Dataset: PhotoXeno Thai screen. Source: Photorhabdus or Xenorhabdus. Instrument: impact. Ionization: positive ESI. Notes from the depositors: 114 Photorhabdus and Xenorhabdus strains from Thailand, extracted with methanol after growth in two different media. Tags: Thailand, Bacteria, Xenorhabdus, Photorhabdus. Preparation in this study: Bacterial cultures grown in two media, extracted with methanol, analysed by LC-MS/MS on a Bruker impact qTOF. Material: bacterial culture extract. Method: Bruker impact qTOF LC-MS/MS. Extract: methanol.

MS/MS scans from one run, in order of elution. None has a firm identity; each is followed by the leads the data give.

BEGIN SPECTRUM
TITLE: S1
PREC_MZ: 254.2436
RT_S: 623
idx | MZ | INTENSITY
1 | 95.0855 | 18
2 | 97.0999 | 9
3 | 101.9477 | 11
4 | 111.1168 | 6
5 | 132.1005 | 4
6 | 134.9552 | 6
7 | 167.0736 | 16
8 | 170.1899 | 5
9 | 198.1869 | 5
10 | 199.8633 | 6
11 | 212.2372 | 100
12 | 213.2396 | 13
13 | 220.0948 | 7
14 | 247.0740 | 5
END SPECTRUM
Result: Likely formula C16H31NO ([M+H]+, ion C16H32NO+). A better scan would help confirm this.
Annotated peaks: 212.2372: C14H30N+ loss of C2H2O | 170.1899: C11H24N+ loss of C5H8O | 111.1168: C8H15+ loss of C8H17NO | 97.0999: C7H13+ loss of C9H19NO | 95.0855: C7H11+ loss of C9H21NO

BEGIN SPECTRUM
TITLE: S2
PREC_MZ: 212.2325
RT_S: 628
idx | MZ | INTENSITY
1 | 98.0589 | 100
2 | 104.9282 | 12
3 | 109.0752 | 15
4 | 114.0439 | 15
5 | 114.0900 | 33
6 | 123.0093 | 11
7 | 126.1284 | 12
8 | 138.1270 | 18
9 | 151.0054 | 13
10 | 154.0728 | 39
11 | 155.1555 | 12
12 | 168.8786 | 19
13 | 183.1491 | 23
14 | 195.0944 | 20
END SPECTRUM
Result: Unknown.

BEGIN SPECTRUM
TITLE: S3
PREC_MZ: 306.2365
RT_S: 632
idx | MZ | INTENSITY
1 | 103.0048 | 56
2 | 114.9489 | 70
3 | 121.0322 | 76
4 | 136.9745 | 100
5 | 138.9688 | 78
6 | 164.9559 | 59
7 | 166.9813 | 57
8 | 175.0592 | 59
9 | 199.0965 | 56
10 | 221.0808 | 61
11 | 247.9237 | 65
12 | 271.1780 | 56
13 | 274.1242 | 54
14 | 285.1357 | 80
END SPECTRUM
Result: Best ion formula, uncertain: C17H33NNaO2+. This ion alone may not settle the call. Some main peaks are unassigned, so the spectrum may be mixed.

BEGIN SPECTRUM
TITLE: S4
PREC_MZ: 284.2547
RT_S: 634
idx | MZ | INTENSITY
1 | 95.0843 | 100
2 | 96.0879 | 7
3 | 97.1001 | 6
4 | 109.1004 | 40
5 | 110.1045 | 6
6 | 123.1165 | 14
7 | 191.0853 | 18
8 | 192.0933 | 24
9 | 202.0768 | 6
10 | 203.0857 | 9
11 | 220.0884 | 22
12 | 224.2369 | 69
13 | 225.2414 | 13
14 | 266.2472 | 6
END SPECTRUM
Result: Best ion formula, uncertain: C17H34NO2+.
Annotated peaks: 266.2472: C17H32NO+ loss of H2O | 224.2369: C15H30N+ loss of C2H4O2 | 123.1165: C9H15+ loss of C8H19NO2 | 109.1004: C8H13+ loss of C9H21NO2 | 97.1001: C7H13+ loss of C10H21NO2 | 95.0843: C7H11+ loss of C10H23NO2

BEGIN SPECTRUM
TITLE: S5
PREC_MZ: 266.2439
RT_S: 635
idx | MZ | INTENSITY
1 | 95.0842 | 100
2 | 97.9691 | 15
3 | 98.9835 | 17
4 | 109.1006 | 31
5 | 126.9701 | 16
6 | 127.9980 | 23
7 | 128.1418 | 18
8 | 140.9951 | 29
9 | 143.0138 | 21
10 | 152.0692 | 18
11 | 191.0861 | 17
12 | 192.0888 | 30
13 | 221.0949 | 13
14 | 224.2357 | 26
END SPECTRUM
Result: The ion is C17H32NO+. A better scan would help confirm this. Some main peaks are unassigned, so the spectrum may be mixed.

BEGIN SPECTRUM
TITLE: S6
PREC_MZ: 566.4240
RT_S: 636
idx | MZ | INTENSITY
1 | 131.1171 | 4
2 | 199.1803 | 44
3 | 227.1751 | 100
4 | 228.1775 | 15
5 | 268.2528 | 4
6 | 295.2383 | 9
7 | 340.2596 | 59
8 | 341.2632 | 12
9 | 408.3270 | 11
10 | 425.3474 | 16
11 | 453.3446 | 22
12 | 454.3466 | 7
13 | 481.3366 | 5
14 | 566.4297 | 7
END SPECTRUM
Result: Tentatively Viscumamide, CCC(C)C1NC(=O)C(CC(C)C)NC(=O)C(C(C)CC)NC(=O)C(CC(C)C)NC(=O)C(CC(C)C)NC1=O or a related isomer (C30H55N5O5, [M+H]+). Class: Carboxylic acids and derivatives.
Annotated peaks: 566.4297: C30H56N5O5+ (precursor) | 481.3366: C25H45N4O5+ loss of C5H11N | 340.2596: C18H34N3O3+ | 227.1751: C12H23N2O2+ | 199.1803: C11H23N2O+ | 131.1171: C6H15N2O+
Structure candidates for C30H55N5O5 [M+H]+, most likely first: CC(C)CC1NC(=O)C(CC(C)C)NC(=O)C(CC(C)C)NC(=O)C(CC(C)C)NC(=O)C(CC(C)C)NC1=O (19%) | Viscumamide, CCC(C)C1NC(=O)C(CC(C)C)NC(=O)C(C(C)CC)NC(=O)C(CC(C)C)NC(=O)C(CC(C)C)NC1=O (13%) | Clavatustide C, CCC(C)C1NC(=O)C(CC(C)C)NC(=O)C(CC(C)C)NC(=O)C(CC(C)C)NC(=O)C(C(C)CC)NC1=O (7%) | Cyclo-(L-Ile-Leu-Leu-Leu-Leu), CCC(C)C1NC(=O)C(CC(C)C)NC(=O)C(CC(C)C)NC(=O)C(CC(C)C)NC(=O)C(CC(C)C)NC1=O (7%) | none of these (54%)

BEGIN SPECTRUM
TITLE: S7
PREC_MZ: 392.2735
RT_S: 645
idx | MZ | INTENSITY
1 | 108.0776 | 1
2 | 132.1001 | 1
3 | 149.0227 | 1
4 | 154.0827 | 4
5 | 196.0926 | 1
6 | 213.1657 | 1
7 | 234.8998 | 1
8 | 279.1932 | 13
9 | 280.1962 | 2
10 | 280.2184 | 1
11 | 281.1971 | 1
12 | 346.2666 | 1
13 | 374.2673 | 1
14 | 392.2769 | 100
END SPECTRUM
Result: Best ion formula, uncertain: C21H39NNaO4+. This ion alone may not settle the call.
Annotated peaks: 392.2769: C21H39NNaO4+ (precursor) | 374.2673: C21H37NNaO3+ loss of H2O | 346.2666: C20H37NNaO2+ loss of CH2O2 | 196.0926: C8H15NNaO3+ loss of C13H24O | 154.0827: C6H13NNaO2+ | 132.1001: C6H14NO2+ | 108.0776: C5H11NNa+

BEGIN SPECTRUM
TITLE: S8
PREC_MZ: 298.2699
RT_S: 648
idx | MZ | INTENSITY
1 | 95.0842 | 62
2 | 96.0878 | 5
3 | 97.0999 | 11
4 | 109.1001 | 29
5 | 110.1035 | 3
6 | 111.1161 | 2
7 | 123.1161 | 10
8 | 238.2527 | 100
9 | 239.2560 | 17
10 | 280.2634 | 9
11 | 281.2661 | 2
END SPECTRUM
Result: Likely formula C18H35NO2 ([M+H]+, ion C18H36NO2+).
Annotated peaks: 280.2634: C18H34NO+ loss of H2O | 238.2527: C16H32N+ loss of C2H4O2 | 123.1161: C9H15+ loss of C9H21NO2 | 109.1001: C8H13+ loss of C10H23NO2 | 97.0999: C7H13+ | 95.0842: C7H11+
Structure candidates for C18H35NO2 [M+H]+, most likely first: CC(=O)NCCCCCCCC=CCCCCCCCO (in silico) (12%) | C=CCCCCCCCCCCCC(O)C(C)NC(C)=O (in silico) (3%) | none of these (85%)

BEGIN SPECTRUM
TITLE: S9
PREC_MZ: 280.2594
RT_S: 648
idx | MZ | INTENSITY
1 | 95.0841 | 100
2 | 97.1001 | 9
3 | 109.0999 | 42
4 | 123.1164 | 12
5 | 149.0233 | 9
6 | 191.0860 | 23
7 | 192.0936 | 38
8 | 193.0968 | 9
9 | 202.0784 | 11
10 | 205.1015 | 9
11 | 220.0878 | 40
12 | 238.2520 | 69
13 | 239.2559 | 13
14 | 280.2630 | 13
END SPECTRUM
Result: Low-mass fragments fit 97.1001 C7H13+. Ranked ion formulas (unconfirmed): C18H34NO+ 0.30.

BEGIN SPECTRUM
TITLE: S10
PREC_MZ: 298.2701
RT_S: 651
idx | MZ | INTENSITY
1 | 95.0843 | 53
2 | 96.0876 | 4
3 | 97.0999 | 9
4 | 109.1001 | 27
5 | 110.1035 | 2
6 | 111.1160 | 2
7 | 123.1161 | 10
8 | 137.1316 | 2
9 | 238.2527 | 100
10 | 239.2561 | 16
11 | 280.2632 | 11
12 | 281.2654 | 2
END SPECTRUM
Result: Likely formula C18H35NO2 ([M+H]+, ion C18H36NO2+).
Annotated peaks: 280.2632: C18H34NO+ loss of H2O | 238.2527: C16H32N+ loss of C2H4O2 | 123.1161: C9H15+ loss of C9H21NO2 | 109.1001: C8H13+ loss of C10H23NO2 | 97.0999: C7H13+ | 95.0843: C7H11+
Structure candidates for C18H35NO2 [M+H]+, most likely first: CC(=O)NCCCCCCCC=CCCCCCCCO (in silico) (12%) | C=CCCCCCCCCCCCC(O)C(C)NC(C)=O (in silico) (3%) | none of these (85%)

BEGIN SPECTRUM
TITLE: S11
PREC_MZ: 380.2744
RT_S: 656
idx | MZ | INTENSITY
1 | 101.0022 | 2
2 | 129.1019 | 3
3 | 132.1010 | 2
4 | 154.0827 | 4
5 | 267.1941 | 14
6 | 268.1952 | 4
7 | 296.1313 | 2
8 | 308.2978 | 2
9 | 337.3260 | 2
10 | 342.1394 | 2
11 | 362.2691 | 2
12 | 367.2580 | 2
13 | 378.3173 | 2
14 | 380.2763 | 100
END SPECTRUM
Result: The ion is C20H39NNaO4+. This ion alone may not settle the call.

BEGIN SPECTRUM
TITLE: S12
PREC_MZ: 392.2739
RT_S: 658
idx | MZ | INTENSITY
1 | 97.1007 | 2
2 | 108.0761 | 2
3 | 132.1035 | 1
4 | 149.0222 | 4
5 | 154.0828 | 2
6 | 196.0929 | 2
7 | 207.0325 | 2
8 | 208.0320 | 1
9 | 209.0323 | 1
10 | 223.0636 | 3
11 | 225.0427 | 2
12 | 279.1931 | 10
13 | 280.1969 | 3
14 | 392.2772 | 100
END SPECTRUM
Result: Best ion formula, uncertain: C21H39NNaO4+. This ion alone may not settle the call.
Annotated peaks: 392.2772: C21H39NNaO4+ (precursor) | 196.0929: C8H15NNaO3+ loss of C13H24O | 154.0828: C6H13NNaO2+ | 108.0761: C5H11NNa+ | 97.1007: C7H13+

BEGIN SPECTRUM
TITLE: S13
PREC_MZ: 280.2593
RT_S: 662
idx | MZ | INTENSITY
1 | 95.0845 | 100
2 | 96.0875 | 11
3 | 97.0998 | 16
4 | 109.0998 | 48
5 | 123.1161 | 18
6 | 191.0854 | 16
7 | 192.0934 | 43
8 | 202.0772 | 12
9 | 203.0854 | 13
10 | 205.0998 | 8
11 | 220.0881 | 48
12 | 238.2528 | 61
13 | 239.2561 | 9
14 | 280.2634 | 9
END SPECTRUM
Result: Low-mass fragments fit 97.0998 C7H13+. Ranked ion formulas (unconfirmed): C18H34NO+ 0.22.

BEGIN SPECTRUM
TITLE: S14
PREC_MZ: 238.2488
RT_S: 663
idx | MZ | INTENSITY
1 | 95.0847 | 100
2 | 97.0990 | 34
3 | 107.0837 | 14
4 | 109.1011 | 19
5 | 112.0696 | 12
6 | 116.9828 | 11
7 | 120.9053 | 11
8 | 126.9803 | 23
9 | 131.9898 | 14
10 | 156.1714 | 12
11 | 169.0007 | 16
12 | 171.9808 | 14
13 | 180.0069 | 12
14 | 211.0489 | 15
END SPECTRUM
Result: Low-mass fragments fit 97.0990 C7H13+. Ranked ion formulas (unconfirmed): C16H32N+ 0.20.

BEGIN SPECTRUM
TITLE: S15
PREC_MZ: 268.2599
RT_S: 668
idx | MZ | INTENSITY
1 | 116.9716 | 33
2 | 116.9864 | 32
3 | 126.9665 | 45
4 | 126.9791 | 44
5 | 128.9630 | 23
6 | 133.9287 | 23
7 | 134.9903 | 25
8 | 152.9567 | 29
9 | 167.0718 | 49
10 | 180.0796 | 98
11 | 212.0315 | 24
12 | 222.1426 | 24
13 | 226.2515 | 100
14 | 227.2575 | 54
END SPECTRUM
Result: The ion is C17H34NO+. A better scan would help confirm this. Some main peaks are unassigned, so the spectrum may be mixed.

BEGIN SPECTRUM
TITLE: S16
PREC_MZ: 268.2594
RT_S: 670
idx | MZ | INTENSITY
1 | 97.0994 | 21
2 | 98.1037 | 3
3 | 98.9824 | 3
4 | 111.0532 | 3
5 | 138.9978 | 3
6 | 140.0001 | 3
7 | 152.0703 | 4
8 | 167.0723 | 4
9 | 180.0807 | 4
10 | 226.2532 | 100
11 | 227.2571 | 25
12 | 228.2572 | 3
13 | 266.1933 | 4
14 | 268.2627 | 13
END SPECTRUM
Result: Best ion formula, uncertain: C17H34NO+. A better scan would help confirm this.
Annotated peaks: 268.2627: C17H34NO+ (precursor) | 226.2532: C15H32N+ loss of C2H2O | 97.0994: C7H13+ loss of C10H21NO

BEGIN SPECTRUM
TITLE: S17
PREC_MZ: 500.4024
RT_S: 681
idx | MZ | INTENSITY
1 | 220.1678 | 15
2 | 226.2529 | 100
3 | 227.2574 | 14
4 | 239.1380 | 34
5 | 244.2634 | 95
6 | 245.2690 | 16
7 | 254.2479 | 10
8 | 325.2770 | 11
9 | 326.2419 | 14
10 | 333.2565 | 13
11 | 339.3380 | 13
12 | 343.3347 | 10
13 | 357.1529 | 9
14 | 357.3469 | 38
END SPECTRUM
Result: Best ion formula, uncertain: C27H54N3O5+.
Annotated peaks: 343.3347: C25H43+ loss of C2H11N3O5 | 339.3380: C21H43N2O+ loss of C6H11NO4 | 326.2419: C17H32N3O3+ loss of C10H22O2 | 254.2479: C16H32NO+ | 244.2634: C15H34NO+ | 239.1380: C12H19N2O3+ | 226.2529: C15H32N+ | 220.1678: C14H22NO+

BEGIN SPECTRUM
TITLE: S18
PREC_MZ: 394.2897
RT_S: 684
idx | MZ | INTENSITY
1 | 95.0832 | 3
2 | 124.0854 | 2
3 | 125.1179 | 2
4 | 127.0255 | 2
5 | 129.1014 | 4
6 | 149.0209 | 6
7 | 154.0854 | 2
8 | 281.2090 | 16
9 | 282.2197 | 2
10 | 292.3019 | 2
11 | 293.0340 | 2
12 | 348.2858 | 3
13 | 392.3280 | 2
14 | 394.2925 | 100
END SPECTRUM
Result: Likely formula C21H41NO4 ([M+Na]+, ion C21H41NNaO4+). Class: Carboxylic acids and derivatives. A better scan would help confirm this.
Annotated peaks: 394.2925: C21H41NNaO4+ (precursor) | 348.2858: C20H39NNaO2+ loss of CH2O2 | 154.0854: C8H12NO2+
Structure candidates for C21H41NO4 [M+Na]+, most likely first: CCCCCCCCCCCCC(O)CC(=O)NC(CC(C)C)C(=O)O (in silico) (13%) | none of these (87%)

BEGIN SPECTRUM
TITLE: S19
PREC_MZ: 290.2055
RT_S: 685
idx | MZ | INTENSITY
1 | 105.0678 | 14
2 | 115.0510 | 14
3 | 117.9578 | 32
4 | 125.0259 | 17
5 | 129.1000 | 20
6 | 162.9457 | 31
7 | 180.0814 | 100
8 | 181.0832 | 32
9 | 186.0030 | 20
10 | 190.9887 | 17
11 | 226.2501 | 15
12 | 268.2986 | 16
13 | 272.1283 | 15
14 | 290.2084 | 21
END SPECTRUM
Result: Not annotated.

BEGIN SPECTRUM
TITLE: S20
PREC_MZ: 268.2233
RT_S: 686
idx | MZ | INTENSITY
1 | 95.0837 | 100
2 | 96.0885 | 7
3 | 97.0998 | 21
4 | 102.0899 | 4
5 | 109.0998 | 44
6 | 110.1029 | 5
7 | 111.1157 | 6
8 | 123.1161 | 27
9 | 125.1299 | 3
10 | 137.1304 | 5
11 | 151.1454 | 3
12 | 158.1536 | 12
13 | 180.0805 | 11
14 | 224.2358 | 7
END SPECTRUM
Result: Low-mass fragments fit 111.1157 C8H15+, 97.0998 C7H13+. Ranked ion formulas (unconfirmed): C16H30NO2+ 0.38.

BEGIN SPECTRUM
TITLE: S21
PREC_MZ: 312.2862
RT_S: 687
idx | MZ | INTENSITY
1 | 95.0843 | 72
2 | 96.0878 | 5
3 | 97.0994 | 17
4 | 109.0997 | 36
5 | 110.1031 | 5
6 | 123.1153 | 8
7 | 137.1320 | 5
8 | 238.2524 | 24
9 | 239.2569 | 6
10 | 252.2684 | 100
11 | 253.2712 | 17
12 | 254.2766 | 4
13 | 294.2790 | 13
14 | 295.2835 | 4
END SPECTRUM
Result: Best ion formula, uncertain: C19H38NO2+. A better scan would help confirm this.
Annotated peaks: 294.2790: C19H36NO+ loss of H2O | 252.2684: C17H34N+ loss of C2H4O2 | 238.2524: C16H32N+ loss of C3H6O2 | 137.1320: C10H17+ loss of C9H21NO2 | 123.1153: C9H15+ loss of C10H23NO2 | 109.0997: C8H13+ | 97.0994: C7H13+ | 95.0843: C7H11+

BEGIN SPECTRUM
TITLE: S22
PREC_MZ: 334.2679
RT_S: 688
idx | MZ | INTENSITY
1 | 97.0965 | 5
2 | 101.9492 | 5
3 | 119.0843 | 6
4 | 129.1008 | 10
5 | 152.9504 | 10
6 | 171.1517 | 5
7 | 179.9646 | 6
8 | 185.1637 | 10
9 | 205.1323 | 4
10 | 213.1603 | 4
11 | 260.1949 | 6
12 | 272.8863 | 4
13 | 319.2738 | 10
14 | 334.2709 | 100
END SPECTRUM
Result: Best ion formula, uncertain: C19H37NNaO2+. This ion alone may not settle the call.

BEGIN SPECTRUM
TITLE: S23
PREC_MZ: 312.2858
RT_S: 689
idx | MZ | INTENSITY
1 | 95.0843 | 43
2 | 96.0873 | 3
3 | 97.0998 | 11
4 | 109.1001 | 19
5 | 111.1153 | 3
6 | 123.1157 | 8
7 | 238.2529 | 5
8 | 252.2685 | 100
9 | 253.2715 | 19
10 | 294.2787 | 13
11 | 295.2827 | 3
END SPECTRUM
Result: Best ion formula, uncertain: C19H38NO2+. A better scan would help confirm this.
Annotated peaks: 294.2787: C19H36NO+ loss of H2O | 252.2685: C17H34N+ loss of C2H4O2 | 238.2529: C16H32N+ loss of C3H6O2 | 123.1157: C9H15+ loss of C10H23NO2 | 109.1001: C8H13+ | 97.0998: C7H13+ | 95.0843: C7H11+

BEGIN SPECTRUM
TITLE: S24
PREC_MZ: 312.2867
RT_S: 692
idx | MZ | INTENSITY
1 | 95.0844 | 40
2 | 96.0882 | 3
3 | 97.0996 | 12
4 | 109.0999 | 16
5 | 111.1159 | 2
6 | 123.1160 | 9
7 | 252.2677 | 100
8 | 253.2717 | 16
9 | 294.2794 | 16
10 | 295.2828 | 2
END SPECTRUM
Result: The ion is C19H38NO2+. A better scan would help confirm this.
Annotated peaks: 294.2794: C19H36NO+ loss of H2O | 252.2677: C17H34N+ loss of C2H4O2 | 123.1160: C9H15+ loss of C10H23NO2 | 109.0999: C8H13+ | 97.0996: C7H13+ | 95.0844: C7H11+

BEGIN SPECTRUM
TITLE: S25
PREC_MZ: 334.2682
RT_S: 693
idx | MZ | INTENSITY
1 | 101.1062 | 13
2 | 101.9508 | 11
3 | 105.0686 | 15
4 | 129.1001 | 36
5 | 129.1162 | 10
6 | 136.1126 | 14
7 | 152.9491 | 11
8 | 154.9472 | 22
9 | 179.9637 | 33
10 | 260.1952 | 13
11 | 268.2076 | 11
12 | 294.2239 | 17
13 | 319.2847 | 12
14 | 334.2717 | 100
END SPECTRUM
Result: The ion is C19H37NNaO2+. This ion alone may not settle the call. Some main peaks are unassigned, so the spectrum may be mixed.

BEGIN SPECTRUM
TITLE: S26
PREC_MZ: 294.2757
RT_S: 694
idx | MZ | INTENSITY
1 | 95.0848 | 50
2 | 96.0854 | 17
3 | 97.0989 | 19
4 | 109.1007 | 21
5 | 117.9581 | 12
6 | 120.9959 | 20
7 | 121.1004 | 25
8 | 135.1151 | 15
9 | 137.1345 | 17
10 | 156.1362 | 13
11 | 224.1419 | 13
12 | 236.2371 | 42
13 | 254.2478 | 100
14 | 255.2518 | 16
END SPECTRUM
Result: Best ion formula, uncertain: C19H36NO+.
Annotated peaks: 254.2478: C16H32NO+ loss of C3H4 | 236.2371: C16H30N+ loss of C3H6O | 156.1362: C9H18NO+ loss of C10H18 | 135.1151: C10H15+ loss of C9H21NO | 121.1004: C9H13+ loss of C10H23NO | 109.1007: C8H13+ loss of C11H23NO | 97.0989: C7H13+ loss of C12H23NO | 95.0848: C7H11+ loss of C12H25NO
Structure candidates for C19H35NO [M+H]+, most likely first: hydroxy perhexiline, OC1CCC(C(CC2CCCCN2)C2CCCCC2)CC1 (38%) | none of these (62%)

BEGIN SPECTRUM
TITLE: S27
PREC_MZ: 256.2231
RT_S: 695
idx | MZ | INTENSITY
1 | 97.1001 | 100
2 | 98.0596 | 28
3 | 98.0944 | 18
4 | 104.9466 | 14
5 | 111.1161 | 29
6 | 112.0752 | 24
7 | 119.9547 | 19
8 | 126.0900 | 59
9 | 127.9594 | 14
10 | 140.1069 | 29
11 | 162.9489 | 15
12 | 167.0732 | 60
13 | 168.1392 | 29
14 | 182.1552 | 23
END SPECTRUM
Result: Low-mass fragments fit 98.0944 C6H12N+, 97.1001 C7H13+.

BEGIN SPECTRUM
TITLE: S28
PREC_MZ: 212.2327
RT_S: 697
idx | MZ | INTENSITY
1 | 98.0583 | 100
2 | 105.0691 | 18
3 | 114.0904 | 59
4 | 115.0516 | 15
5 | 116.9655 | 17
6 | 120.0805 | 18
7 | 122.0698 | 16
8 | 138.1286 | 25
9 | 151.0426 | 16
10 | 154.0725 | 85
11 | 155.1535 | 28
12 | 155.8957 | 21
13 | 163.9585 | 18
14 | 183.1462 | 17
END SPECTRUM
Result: No annotation.

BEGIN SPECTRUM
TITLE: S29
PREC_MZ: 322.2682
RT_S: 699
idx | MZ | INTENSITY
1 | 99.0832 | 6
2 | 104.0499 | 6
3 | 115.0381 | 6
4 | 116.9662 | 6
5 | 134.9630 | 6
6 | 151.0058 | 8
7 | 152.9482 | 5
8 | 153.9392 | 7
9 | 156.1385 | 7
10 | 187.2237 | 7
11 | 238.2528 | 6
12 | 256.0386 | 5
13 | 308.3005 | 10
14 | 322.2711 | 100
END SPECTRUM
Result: Best ion formula, uncertain: C20H36NO2+. A better scan would help confirm this.
